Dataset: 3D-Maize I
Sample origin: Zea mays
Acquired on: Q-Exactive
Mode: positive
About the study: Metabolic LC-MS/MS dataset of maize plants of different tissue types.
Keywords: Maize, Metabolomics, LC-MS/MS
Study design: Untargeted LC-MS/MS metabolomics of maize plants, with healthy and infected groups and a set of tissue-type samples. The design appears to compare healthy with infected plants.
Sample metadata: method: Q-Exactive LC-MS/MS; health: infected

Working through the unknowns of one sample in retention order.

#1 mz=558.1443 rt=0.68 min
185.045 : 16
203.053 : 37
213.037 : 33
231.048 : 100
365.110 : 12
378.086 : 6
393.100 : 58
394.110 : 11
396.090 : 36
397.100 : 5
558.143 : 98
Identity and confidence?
Likely formula C21H29NO15 ([M+Na]+, ion C21H29NNaO15+). Confidence 0.78.
Peak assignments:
558.143 = C21H29NNaO15+ precursor
397.100 = C14H21O13+ (loss of C7H8NNaO2)
396.090 = C15H19NNaO10+ (loss of C6H10O5)
393.100 = C13H22NaO12+ (loss of C8H7NO3)
365.110 = C14H21O11+ (loss of C7H8NNaO4)
231.048 = C7H12NaO7+
213.037 = C7H10NaO6+
203.053 = C6H12NaO6+
185.045 = C8H9O5+

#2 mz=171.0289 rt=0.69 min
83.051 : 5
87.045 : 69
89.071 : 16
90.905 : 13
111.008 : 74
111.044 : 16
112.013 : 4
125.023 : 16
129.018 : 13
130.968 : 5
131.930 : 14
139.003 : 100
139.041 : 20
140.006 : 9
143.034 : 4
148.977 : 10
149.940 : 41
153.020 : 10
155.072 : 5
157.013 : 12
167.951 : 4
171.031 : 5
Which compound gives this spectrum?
Likely formula C7H6O5 ([M+H]+, ion C7H7O5+). Confidence 0.83.
Peak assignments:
157.013 = C6H5O5+ (loss of CH2)
143.034 = C6H7O4+ (loss of CO)
129.018 = C5H5O4+ (loss of C2H2O)
125.023 = C6H5O3+ (loss of CH2O2)
111.008 = C5H3O3+ (loss of C2H4O2)
87.045 = C4H7O2+ (loss of C3O3)

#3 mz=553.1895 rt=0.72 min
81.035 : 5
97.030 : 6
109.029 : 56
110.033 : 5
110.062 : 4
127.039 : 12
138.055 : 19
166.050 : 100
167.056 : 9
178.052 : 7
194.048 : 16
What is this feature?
Tentative composition C21H33N2O15+. Confidence 0.58.
Peak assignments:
166.050 = C8H8NO3+
138.055 = C7H8NO2+
127.039 = C6H7O3+
109.029 = C6H5O2+

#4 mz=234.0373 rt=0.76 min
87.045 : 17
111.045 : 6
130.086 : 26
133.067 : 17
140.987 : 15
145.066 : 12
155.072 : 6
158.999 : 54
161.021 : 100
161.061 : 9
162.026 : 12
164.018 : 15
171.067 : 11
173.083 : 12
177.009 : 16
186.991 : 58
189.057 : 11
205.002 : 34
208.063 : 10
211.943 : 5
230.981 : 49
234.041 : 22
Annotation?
Ion formula C9H9NNaO5+; adduct and structure open. This ion alone may not settle the call. Much of the strong signal is not assigned to this ion.

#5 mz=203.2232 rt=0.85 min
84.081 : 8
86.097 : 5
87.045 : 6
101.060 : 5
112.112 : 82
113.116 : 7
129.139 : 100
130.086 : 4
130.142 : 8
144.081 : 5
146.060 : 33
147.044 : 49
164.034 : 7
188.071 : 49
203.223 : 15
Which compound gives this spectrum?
[M+H]+ of C10H26N4; probably Spermine, NCCCNCCCCNCCCN or a near isomer. Much of the strong signal is not assigned to this ion.

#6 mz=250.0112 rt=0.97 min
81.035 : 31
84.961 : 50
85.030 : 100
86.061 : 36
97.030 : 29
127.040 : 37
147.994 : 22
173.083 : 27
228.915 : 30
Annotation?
Tentative composition C9H9KNO5+. This ion alone may not settle the call.

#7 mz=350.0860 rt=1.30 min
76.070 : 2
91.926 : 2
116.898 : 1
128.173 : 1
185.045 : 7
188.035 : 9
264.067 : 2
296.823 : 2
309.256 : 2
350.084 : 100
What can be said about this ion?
Likely formula C14H17NO8 ([M+Na]+, ion C14H17NNaO8+). A better scan would help confirm this. Confidence 0.78.
Peak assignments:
350.084 = C14H17NNaO8+ precursor
188.035 = C10H6NO3+ (loss of C4H11NaO5)
185.045 = C8H9O5+ (loss of C6H8NNaO3)
Ranked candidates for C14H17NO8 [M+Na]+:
HBOA + O-Hex, O=C1Nc2ccccc2OC1OC1OC(CO)C(O)C(O)C1O, p=0.25
O=C1Oc2ccccc2NC1OC1OC(CO)C(O)C(O)C1O, p=0.04
not listed, p=0.71

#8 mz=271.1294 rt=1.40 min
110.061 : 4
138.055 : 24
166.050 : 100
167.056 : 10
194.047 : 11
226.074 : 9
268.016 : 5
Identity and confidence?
Likely formula C12H18N2O5 ([M+H]+, ion C12H19N2O5+). A better scan would help confirm this. Confidence 0.75.
Peak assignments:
166.050 = C8H8NO3+ (loss of C4H11NO2)
138.055 = C7H8NO2+ (loss of C5H11NO3)

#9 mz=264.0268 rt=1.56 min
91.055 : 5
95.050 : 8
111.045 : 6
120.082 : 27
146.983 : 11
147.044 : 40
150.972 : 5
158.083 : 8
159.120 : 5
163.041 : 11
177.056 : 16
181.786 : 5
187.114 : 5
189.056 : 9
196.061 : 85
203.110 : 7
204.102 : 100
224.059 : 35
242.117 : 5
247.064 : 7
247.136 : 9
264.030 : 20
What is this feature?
By mass alone: 111.045 C6H7O2+.

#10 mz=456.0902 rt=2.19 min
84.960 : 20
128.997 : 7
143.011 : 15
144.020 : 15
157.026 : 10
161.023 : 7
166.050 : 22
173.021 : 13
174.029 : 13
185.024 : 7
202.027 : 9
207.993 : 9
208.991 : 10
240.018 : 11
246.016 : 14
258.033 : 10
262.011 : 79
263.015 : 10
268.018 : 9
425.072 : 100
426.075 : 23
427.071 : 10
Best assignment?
Likely formula C17H23NO11 ([M+K]+, ion C17H23KNO11+). This ion alone may not settle the call. Confidence 0.80.
Peak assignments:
425.072 = C16H20KNO10+•
262.011 = C10H9KNO5+ (loss of C7H14O6)
258.033 = C15H9KNO+ (loss of C2H14O10)
246.016 = C10H9KNO4+
240.018 = C12H9KO3+•
202.027 = C9H9KNO2+
173.021 = C5H10KO4+
166.050 = C8H8NO3+
161.023 = C9H5O3+
157.026 = C5H10KO3+
143.011 = C4H8KO3+

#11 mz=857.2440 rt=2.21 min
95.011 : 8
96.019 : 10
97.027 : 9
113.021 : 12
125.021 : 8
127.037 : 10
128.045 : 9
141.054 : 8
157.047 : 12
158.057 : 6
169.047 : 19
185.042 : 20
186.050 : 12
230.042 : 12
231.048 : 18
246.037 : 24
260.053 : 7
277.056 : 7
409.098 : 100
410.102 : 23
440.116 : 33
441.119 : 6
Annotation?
Tentative composition C34H46N2NaO22+. Confidence 0.54.
Peak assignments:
277.056 = C10H13O9+
260.053 = C11H11NNaO5+
246.037 = C10H9NNaO5+
230.042 = C10H9NNaO4+
185.042 = C6H10NaO5+
169.047 = C6H10NaO4+
158.057 = C8H9NNaO+
157.047 = C5H10NaO4+
141.054 = C7H9O3+
127.037 = C4H8NaO3+
125.021 = C4H6NaO3+
113.021 = C3H6NaO3+
97.027 = C3H6NaO2+
95.011 = C3H4NaO2+
Ranked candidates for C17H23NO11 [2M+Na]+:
HDM2BOA-glucoside, COc1ccc2c(c1OC)OC(OC1OC(CO)C(O)C(O)C1O)C(=O)N2OC, p=0.30
not listed, p=0.70

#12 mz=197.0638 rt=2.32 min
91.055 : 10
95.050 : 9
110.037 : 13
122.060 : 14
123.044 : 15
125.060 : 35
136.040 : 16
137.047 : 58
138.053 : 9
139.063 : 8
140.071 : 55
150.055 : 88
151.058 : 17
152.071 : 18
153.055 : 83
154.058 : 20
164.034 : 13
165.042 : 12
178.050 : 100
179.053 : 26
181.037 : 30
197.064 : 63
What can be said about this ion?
Likely formula C9H9NO4 ([M+H]+, ion C9H10NO4+). The selected precursor is its M+1 isotope peak. Confidence 0.90.

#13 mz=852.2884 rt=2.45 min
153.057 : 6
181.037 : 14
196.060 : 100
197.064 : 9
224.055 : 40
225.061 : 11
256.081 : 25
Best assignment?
Likely formula C17H23NO11 ([2M+NH4]+, ion C34H50N3O22+). This ion alone may not settle the call. Confidence 0.72.
Peak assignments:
256.081 = C11H14NO6+
224.055 = C10H10NO5+
196.060 = C9H10NO4+
181.037 = C8H7NO4+•

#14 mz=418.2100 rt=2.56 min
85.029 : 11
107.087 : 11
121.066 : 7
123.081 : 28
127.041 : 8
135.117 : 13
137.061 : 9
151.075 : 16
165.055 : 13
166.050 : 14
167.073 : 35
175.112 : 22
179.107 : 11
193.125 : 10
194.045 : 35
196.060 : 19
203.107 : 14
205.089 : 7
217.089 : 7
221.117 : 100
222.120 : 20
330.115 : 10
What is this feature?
By mass alone: 135.117 C10H15+, 123.081 C8H11O+, 85.029 C4H5O2+.

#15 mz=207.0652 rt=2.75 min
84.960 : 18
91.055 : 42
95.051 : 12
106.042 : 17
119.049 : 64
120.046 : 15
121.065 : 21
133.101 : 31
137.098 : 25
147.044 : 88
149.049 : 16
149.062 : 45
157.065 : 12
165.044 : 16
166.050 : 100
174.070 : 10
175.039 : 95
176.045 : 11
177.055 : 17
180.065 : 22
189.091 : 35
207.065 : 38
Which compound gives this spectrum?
Tentative composition C11H11O4+.

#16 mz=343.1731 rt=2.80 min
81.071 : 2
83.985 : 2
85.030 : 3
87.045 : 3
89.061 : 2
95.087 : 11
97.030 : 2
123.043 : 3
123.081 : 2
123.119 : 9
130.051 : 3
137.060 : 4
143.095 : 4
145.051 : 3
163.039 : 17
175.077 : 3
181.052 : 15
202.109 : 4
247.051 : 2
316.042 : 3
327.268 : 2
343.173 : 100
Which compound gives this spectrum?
By mass alone: 145.051 C7H5N4+, 137.060 C8H9O2+, 123.081 C8H11O+, 89.061 C4H9O2+, 87.045 C4H7O2+.

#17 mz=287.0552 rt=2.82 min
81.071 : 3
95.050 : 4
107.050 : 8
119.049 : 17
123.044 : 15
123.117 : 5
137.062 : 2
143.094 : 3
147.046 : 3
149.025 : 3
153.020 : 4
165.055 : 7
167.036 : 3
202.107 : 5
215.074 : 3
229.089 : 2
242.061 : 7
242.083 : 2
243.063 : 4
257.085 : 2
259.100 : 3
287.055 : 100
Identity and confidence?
Tentative composition C15H11O6+.

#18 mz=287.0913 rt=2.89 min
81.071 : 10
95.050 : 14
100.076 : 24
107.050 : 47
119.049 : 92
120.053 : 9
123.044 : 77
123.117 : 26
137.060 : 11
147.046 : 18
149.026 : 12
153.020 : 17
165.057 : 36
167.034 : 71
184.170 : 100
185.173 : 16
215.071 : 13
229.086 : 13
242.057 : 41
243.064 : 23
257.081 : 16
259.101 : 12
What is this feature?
Likely formula C16H14O5 ([M+H]+, ion C16H15O5+). Confidence 0.94.
Peak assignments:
257.081 = C15H13O4+ (loss of CH2O)
242.057 = C14H10O4+•
229.086 = C14H13O3+ (loss of C2H2O2)
215.071 = C13H11O3+ (loss of C3H4O2)
167.034 = C8H7O4+ (loss of C8H8O)
137.060 = C8H9O2+ (loss of C8H6O3)
123.044 = C7H7O2+ (loss of C9H8O3)
119.049 = C8H7O+ (loss of C8H8O4)
107.050 = C7H7O+ (loss of C9H8O4)
95.050 = C6H7O+ (loss of C10H8O4)
81.071 = C6H9+

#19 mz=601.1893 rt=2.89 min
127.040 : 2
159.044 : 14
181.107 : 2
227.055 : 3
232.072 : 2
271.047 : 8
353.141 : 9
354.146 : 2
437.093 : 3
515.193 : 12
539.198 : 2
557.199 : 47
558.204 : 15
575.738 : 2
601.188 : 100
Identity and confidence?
Likely formula C28H34O13 ([M+Na]+, ion C28H34NaO13+). A better scan would help confirm this. Confidence 0.86.
Peak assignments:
601.188 = C28H34NaO13+ precursor
557.199 = C27H34NaO11+ (loss of CO2)
515.193 = C27H31O10+ (loss of CH3NaO3)
353.141 = C12H26NaO10+
227.055 = C10H11O6+
181.107 = C7H17O5+
159.044 = C10H7O2+
Ranked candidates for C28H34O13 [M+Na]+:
COc1cc(C=CC(=O)OCC2OC(Oc3c(OC)cc(C=CCO)cc3OC)C(O)C(O)C2O)cc(OC)c1O (in silico), p=0.17
not listed, p=0.83

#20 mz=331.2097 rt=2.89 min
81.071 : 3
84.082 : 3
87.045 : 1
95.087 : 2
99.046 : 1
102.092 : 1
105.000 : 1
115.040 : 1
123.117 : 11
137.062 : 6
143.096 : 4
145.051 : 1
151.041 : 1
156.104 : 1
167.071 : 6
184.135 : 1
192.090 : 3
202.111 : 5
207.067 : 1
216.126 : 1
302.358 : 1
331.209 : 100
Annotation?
By mass alone: 123.117 C9H15+, 102.092 C5H12NO+, 95.087 C7H11+.

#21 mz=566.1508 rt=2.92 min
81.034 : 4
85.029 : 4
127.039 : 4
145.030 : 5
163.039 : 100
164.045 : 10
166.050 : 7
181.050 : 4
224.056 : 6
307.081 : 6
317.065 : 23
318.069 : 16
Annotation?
Likely formula C25H24O14 ([M+NH4]+, ion C25H28NO14+). Confidence 0.77.
Peak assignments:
318.069 = C8H16NO12+
317.065 = C16H13O7+
307.081 = C15H15O7+
224.056 = C10H10NO5+
181.050 = C9H9O4+
166.050 = C8H8NO3+
163.039 = C9H7O3+
127.039 = C6H7O3+
85.029 = C4H5O2+
81.034 = C5H5O+

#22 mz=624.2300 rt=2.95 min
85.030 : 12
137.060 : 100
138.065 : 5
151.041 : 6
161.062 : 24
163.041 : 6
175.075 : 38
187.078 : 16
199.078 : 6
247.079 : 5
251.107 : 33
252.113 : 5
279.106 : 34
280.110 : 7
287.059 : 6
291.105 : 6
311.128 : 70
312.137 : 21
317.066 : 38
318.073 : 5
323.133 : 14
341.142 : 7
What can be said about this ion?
Likely formula C29H34O14 ([M+NH4]+, ion C29H38NO14+). Confidence 0.87.
Peak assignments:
323.133 = C13H23O9+
317.066 = C16H13O7+
312.137 = C19H20O4+•
311.128 = C19H19O4+
251.107 = C17H15O2+
175.075 = C11H11O2+
137.060 = C8H9O2+
Ranked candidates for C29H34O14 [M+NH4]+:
COc1cc(C2Oc3c(OC)cc(C=CCOC4OC(COC(=O)CC(=O)O)C(O)C(O)C4O)cc3C2CO)ccc1O (in silico), p=0.10
not listed, p=0.90
